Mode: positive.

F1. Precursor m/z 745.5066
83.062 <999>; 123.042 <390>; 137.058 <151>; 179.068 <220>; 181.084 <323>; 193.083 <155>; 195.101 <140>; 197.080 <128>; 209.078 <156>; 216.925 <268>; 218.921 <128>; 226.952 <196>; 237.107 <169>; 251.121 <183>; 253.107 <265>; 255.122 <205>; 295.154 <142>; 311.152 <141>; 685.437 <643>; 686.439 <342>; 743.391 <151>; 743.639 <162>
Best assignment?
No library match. Formula: undetermined. Neutral losses: C3H9N to 686.439. Fragments with one fitting formula: 83.062 C4H7N2+. Retention time: 676 s.

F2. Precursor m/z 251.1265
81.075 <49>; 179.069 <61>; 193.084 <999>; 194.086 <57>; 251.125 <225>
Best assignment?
Ion C12H20NaO4+, likely [M+Na]+ of C12H20O4; structure open. Retention time: 703 s.
Assigned peaks: m/z 179.069 C8H12NaO3+; m/z 193.084 C9H14NaO3+; m/z 251.125 C12H20NaO4+ (precursor)

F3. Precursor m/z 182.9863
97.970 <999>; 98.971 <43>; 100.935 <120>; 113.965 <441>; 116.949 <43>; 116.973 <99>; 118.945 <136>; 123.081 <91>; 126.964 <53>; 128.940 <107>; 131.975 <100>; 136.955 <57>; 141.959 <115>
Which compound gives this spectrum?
Reads as inorganic or metal-containing ion. Retention time: 791 s.

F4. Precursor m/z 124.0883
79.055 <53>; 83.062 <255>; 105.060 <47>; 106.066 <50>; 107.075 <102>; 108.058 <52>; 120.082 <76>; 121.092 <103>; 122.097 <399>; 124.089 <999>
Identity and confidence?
Tentative composition C6H10N3+. Retention time: 730 s.

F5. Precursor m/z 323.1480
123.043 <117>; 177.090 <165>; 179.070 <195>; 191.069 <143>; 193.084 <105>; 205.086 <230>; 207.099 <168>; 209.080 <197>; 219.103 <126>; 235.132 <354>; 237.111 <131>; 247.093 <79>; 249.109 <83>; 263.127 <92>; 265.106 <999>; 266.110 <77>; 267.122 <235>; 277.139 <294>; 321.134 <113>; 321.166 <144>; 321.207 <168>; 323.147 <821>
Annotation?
Tentative composition C15H24NaO6+. This spectrum alone may not be enough to confirm it. Retention time: 652 s.
Assigned peaks: m/z 123.043 C5H8NaO2+; m/z 177.090 C9H14NaO2+; m/z 191.069 C9H12NaO3+; m/z 193.084 C9H14NaO3+; m/z 207.099 C10H16NaO3+; m/z 209.080 C9H14NaO4+; m/z 219.103 C13H15O3+; m/z 235.132 C12H20NaO3+; m/z 237.111 C11H18NaO4+; m/z 249.109 C12H18NaO4+; m/z 263.127 C13H20NaO4+; m/z 265.106 C12H18NaO5+; m/z 267.122 C12H20NaO5+; m/z 323.147 C15H24NaO6+ (precursor)

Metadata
Source given for the study: fish gut microbiome
MS platform: maXis
Study design: Gut microbiome cultures from fish were grown with seaweed and sampled at different times. The design compares early and late time points within experiments E3, E5 and E6, with extraction and resuspension blanks and a standard mix.
Sample metadata: method: maXis LC-MS/MS; material: gut microbiome culture with seaweed
Data set: Seaweed Digestion Cultures
Keywords: fish, seaweed, metabolomics
MassIVE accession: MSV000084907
